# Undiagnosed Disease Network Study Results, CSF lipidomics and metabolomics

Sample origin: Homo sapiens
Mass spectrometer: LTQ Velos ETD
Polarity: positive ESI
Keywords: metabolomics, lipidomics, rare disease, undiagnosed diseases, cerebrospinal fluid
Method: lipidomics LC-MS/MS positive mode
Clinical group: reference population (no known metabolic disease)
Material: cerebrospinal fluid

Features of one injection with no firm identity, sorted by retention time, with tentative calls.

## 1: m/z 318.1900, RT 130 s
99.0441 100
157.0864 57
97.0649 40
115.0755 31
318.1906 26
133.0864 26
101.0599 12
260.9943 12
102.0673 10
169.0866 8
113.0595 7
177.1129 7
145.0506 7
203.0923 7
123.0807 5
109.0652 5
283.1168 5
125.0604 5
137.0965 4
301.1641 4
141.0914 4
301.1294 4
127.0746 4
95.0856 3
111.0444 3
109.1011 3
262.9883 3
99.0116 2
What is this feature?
By mass alone: 157.0864 C8H13O3+, 133.0864 C6H13O3+, 123.0807 C8H11O+, 115.0755 C6H11O2+, 113.0595 C6H9O2+, 109.0652 C7H9O+, 101.0599 C5H9O2+, 99.0441 C5H7O2+, 97.0649 C6H9O+. Possible markers: 133.0864 (polyethylene glycol unit).

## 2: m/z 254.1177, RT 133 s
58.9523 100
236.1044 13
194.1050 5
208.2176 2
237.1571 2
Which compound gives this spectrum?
Tentative composition C16H16NO2+. A better scan would help confirm this. Much of the strong signal is not assigned to this ion.

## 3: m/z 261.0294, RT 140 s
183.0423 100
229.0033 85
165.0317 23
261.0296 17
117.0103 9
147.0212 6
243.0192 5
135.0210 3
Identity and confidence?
Reads as metal adduct ion.

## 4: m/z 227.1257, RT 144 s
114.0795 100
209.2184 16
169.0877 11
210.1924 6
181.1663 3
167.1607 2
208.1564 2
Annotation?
Tentative composition C8H15N6O2+. This ion alone may not settle the call.

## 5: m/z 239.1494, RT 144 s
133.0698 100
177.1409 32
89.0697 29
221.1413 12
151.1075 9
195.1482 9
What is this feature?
The ion is C10H23O6+. A better scan would help confirm this.

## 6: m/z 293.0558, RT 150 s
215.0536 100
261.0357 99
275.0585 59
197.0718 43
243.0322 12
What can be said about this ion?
Tentative composition C7H19O8P2+. This ion alone may not settle the call. Much of the strong signal is not assigned to this ion.

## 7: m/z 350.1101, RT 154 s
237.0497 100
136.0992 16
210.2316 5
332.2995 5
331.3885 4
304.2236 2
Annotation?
Not annotated.

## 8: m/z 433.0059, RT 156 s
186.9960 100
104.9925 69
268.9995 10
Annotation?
Probably not a sample metabolite as such: salt cluster ion, C10H15O10Na6+.

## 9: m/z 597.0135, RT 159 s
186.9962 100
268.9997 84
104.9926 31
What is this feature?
Probably not a sample metabolite as such: salt cluster ion, C14H21O14Na8+.

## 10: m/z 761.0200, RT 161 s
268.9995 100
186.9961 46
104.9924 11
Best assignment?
Probably not a sample metabolite as such: salt cluster ion, C18H27O18Na10+.

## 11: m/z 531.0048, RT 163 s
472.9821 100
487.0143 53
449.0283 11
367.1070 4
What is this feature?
Reads as inorganic or metal-containing ion. A better scan would help confirm this.

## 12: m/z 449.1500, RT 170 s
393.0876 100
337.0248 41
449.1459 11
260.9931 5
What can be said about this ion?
Precursor loses C4H8 to 393.0876. Candidate ion formulas, none certain: C20H25N4O6S+ (score 0.48, explains 88%).

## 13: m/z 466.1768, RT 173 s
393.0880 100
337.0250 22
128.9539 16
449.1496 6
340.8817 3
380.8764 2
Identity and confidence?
Candidate ion formulas, none certain: C28H24N3O4+ (score 0.81, explains 45%). Top candidate: [M+H]+ of C28H23N3O4. Under C28H24N3O4+: peaks explained: 449.1496 C28H21N2O4+, 393.0880 C24H13N2O4+.

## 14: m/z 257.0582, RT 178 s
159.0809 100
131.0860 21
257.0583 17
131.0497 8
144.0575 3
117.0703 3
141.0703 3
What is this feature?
Precursor loses H3PO4 to 159.0809. By mass alone: 131.0860 C10H11+. Candidate ion formulas, none certain: C11H14O5P+ (score 0.44, explains 95%); C12H14ClO4+ (score 0.38, explains 95%).

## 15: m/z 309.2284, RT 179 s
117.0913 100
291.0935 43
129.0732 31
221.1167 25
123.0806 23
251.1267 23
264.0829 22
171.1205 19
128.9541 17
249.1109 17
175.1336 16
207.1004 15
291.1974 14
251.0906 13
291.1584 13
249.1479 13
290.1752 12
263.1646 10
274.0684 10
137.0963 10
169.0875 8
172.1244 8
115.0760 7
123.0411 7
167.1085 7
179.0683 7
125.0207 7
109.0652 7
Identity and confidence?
Tentative composition C15H33O6+. A better scan would help confirm this.

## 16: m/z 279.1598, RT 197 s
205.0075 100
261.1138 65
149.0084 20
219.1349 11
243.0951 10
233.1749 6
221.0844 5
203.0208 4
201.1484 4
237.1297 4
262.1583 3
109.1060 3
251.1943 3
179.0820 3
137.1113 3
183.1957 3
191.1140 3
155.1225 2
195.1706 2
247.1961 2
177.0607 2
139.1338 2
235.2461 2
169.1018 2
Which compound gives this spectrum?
The ion is C16H23O4+. A better scan would help confirm this. Much of the strong signal is not assigned to this ion.

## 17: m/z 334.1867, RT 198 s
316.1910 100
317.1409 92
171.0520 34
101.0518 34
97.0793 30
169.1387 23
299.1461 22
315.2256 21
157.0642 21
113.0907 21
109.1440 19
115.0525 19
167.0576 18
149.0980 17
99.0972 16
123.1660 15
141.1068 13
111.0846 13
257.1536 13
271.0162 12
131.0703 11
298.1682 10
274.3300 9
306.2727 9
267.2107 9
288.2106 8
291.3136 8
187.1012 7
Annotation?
By mass alone: 131.0703 C6H11O3+.

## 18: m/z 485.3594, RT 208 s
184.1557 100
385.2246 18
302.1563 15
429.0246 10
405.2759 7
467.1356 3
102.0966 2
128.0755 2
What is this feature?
Tentative composition C26H49N2O6+. A better scan would help confirm this.

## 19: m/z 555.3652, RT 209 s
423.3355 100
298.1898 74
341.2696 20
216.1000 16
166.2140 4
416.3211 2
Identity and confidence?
C29H51N2O8+; most likely C29H50N2O8 as [M+H]+. No structure assigned. A better scan would help confirm this.
Peak formulas, by exact mass: 298.1898 C15H26N2O4+• | 341.2696 C20H37O4+ | 423.3355 C25H45NO4+•
